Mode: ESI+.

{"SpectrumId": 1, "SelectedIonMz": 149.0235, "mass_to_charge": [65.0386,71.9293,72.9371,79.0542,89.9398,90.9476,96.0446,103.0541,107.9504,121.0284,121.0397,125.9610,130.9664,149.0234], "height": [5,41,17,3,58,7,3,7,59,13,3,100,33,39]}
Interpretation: Likely inorganic or metal-containing ion. Estimated probability 0.80. Elutes at 1.8 min.

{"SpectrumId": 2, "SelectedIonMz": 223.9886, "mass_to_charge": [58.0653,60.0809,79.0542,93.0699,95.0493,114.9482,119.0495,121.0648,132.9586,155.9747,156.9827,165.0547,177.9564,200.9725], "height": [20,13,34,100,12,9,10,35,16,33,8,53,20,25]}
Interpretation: No confident match or formula. Elutes at 1.9 min.

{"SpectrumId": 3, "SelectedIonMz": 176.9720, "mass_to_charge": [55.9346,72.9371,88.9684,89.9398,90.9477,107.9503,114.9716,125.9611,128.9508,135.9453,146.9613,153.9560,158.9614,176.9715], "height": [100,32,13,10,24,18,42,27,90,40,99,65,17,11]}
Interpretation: Likely inorganic or metal-containing ion. Estimated probability 0.80. Elutes at 2.1 min.

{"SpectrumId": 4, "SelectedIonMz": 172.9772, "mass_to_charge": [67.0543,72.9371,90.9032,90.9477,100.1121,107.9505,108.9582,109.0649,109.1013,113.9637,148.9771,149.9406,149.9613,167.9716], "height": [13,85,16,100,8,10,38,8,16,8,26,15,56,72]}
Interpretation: Likely inorganic or metal-containing ion. Estimated probability 0.80. Elutes at 2.1 min.

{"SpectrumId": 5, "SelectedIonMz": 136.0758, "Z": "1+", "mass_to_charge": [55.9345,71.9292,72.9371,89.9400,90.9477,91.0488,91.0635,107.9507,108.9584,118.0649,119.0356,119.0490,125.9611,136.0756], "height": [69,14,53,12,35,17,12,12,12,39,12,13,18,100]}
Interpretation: Composition C8H10NO+; not identified further. Elutes at 2.1 min.

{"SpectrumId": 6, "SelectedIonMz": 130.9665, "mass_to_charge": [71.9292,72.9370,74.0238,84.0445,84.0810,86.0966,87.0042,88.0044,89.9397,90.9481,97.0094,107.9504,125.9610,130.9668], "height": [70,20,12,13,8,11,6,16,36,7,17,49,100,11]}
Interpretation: Reads as iron adduct ion (FeC2H5NO2+). Estimated probability 0.97. Elutes at 2.1 min.

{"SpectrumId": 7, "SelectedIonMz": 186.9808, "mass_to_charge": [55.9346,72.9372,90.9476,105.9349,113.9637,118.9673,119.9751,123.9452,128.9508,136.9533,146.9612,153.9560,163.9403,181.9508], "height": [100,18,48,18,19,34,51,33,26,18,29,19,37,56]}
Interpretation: Likely inorganic or metal-containing ion. Estimated probability 0.80. Elutes at 2.2 min.

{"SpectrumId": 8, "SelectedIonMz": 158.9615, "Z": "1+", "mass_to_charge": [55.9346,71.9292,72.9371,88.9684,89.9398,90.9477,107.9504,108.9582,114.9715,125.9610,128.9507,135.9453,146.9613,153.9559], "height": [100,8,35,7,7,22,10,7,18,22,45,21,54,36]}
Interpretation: Likely inorganic or metal-containing ion. Estimated probability 0.80. Elutes at 2.2 min.

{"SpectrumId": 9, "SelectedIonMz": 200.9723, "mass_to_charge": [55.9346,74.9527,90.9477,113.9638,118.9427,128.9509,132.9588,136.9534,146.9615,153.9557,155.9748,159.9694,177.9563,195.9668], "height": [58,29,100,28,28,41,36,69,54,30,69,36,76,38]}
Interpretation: Likely inorganic or metal-containing ion. Estimated probability 0.80. Elutes at 2.2 min.

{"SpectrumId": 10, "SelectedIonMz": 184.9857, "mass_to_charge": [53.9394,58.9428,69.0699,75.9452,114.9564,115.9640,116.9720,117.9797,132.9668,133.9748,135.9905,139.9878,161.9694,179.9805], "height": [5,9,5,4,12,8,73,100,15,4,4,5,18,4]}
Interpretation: Likely inorganic or metal-containing ion. Estimated probability 0.80. Elutes at 2.2 min.

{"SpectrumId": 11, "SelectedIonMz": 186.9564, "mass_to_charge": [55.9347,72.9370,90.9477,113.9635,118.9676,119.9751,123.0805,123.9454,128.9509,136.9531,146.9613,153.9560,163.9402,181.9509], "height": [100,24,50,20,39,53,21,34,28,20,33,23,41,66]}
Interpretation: Likely inorganic or metal-containing ion. Estimated probability 0.80. Elutes at 2.2 min.

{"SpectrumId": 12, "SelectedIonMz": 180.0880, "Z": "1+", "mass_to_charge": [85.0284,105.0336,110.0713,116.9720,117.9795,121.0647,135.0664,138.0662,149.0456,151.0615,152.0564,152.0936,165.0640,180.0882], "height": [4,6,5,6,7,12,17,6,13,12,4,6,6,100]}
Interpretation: C7H10N5O+; most likely C7H9N5O as [M+H]+. No structure assigned. Estimated probability 0.76. Elutes at 2.3 min.
Peak formulas, by exact mass: 110.0713 C5H8N3+ (C2H2N2O lost); 135.0664 C6H7N4+ (CH3NO lost); 138.0662 C6H8N3O+ (CH2N2 lost); 149.0456 C6H5N4O+ (CH5N lost); 151.0615 C6H7N4O+ (CH3N lost); 152.0564 C5H6N5O+ (C2H4 lost); 152.0936 C6H10N5+ (CO lost); 165.0640 C6H7N5O+•; 180.0882 C7H10N5O+ precursor
Ranked candidates for C7H9N5O [M+H]+: 6-Imino-1,9-dimethyl-8-oxopurine, Cn1cnc2c([nH]c(=O)n2C)c1=N, p=10%; 3,5-methylguanine, Cn1cnc2c(=O)nc(N)n(C)c21, p=8%; 9-methyl-6-(methylamino)-7H-purin-8-one, CNc1ncnc2c1[nH]c(=O)n2C, p=5%; 2-amino-7-methyl-1,4-dihydropteridin-4-ol, Cc1cnc2c(n1)NC(N)=NC2O, p=5%; 2-amino-6-methyl-7,8-dihydro-3H-pteridin-4-one, CC1=Nc2c(nc(N)[nH]c2=O)NC1, p=5%; none of these, p=67%

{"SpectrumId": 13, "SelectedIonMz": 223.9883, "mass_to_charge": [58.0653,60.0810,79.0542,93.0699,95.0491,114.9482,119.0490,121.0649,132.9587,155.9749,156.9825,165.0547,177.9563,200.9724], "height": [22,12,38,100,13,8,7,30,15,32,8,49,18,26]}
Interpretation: Not annotated. Elutes at 2.3 min.

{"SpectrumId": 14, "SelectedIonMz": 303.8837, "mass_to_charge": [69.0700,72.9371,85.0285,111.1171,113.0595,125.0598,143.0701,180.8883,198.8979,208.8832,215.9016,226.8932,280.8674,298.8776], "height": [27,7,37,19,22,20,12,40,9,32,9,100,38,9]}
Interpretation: Likely inorganic or metal-containing ion. Estimated probability 0.80. Elutes at 2.3 min.

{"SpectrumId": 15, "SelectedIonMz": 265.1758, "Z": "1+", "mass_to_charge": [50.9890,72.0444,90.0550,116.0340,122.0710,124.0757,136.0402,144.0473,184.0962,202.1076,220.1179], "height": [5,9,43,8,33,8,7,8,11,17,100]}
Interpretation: C11H25N2O5+; most likely C11H21NO5 as [M+NH4]+. No structure assigned. Likely class: Carboxylic acids and derivatives. Estimated probability 0.84. Elutes at 2.4 min.
Peak formulas, by exact mass: 72.0444 C3H6NO+; 90.0550 C3H8NO2+; 116.0340 C4H6NO3+; 136.0402 C7H6NO2+; 184.0962 C9H14NO3+ (C2H11NO2 lost); 202.1076 C9H16NO4+ (C2H9NO lost); 220.1179 C9H18NO5+ (C2H7N lost)
Ranked candidates for C11H21NO5 [M+NH4]+: CCOC(=O)CCNC(=O)C(O)C(C)(C)CO, p=18%; CCOCC(C)(C)C(O)C(=O)NCCC(=O)O, p=4%; none of these, p=78%

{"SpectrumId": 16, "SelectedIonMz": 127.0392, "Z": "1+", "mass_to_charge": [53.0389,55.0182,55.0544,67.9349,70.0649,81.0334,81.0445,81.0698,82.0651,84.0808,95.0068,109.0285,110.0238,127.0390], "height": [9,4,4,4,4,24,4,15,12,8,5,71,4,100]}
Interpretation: Losses from the precursor: H2O to 109.0285, CH2O2 to 81.0334, C2H2O3 to 53.0389. Small ions: 109.0285 C6H5O2+, 81.0445 C4H5N2+, 81.0334 C5H5O+, 55.0544 C4H7+, 55.0182 C3H3O+, 53.0389 C4H5+. Elutes at 2.4 min.

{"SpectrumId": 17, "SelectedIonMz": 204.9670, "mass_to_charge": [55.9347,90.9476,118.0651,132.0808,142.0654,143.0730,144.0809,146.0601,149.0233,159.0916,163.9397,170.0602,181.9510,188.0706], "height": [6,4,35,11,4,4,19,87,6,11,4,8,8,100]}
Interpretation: Likely inorganic or metal-containing ion. A better scan would help confirm this. Estimated probability 0.78. Elutes at 2.5 min.

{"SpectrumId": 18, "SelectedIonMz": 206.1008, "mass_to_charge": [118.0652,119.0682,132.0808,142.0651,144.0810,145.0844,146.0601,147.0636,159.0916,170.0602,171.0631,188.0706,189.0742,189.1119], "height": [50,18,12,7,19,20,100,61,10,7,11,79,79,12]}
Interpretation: [M+H]+ of C11H12N2O2, probably Tryptophan, NC(Cc1c[nH]c2ccccc12)C(=O)O. Likely class: Indoles and derivatives. The selected precursor is its M+1 isotope peak. Estimated probability 0.78. Elutes at 2.5 min.

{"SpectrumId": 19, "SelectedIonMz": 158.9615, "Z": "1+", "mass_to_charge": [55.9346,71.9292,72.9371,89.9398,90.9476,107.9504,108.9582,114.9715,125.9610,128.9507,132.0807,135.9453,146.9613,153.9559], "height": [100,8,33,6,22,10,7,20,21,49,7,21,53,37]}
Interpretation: Likely inorganic or metal-containing ion. Estimated probability 0.80. Elutes at 2.5 min.

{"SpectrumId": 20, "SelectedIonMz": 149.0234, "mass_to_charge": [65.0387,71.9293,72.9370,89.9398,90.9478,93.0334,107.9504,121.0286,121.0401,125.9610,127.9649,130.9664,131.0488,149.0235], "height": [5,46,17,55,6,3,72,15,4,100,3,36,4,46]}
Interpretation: Likely inorganic or metal-containing ion. Estimated probability 0.80. Elutes at 2.6 min.

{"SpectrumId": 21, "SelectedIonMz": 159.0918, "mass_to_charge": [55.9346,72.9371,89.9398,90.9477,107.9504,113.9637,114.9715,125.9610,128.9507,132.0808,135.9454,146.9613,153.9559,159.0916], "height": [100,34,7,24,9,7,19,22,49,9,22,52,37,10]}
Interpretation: Likely inorganic or metal-containing ion. Estimated probability 0.80. Elutes at 2.6 min.

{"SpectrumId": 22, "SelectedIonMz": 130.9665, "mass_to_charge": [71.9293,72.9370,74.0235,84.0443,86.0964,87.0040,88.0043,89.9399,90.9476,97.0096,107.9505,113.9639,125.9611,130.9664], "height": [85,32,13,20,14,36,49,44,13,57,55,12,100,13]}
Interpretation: Reads as iron adduct ion (FeC2H5NO2+). Estimated probability 0.97. Elutes at 2.7 min.

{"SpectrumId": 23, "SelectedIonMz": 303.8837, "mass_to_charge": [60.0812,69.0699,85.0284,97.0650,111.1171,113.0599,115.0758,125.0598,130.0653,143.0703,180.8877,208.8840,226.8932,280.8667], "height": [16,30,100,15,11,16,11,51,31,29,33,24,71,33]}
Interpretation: Likely inorganic or metal-containing ion. A better scan would help confirm this. Estimated probability 0.78. Elutes at 2.7 min.

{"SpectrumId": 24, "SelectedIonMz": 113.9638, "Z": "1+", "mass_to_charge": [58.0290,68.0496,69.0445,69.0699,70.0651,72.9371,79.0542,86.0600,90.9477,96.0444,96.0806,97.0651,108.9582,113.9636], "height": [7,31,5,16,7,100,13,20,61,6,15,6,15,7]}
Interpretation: Reads as iron adduct ion (FeC2H4NO+). Estimated probability 0.97. Elutes at 2.7 min.

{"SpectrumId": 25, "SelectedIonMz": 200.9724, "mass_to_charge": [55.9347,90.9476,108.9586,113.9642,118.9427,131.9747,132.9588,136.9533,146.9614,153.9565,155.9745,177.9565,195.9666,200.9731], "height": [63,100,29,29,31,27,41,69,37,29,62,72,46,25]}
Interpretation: Likely inorganic or metal-containing ion. Estimated probability 0.80. Elutes at 2.7 min.

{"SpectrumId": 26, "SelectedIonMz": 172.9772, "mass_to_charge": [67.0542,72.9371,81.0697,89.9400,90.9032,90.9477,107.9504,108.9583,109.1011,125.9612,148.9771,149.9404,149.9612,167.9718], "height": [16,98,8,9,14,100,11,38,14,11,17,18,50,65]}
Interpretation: Likely inorganic or metal-containing ion. Estimated probability 0.80. Elutes at 2.7 min.

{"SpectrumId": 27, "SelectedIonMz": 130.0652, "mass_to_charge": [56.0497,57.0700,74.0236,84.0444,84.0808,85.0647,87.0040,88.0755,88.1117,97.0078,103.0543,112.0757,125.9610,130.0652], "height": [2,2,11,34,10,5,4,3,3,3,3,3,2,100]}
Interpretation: Best ion formula, uncertain: C9H8N+. This spectrum alone may not be enough to confirm it. Elutes at 2.7 min.

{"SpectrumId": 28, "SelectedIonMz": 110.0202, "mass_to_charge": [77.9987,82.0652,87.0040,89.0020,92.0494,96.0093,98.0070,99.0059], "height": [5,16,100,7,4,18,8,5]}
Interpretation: Reads as magnesium adduct ion (MgC2H4N3O+). A better scan would help confirm this. Estimated probability 0.90. Elutes at 2.8 min.

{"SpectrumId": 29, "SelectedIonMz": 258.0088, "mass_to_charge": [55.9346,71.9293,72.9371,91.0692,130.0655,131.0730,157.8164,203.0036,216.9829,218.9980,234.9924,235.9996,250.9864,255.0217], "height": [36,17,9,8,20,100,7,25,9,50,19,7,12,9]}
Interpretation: Reads as iron adduct ion (FeC11H10N2O2+). Estimated probability 0.83. Elutes at 2.8 min.

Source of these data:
Species: Mus musculus
Acquired on: Q Exactive
Study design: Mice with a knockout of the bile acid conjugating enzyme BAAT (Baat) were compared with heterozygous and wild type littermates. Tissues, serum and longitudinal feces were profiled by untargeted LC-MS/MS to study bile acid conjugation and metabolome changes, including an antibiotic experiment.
Extract: 70% methanol
Material: liver
Title: BAAT knockout mouse metabolome
Accession: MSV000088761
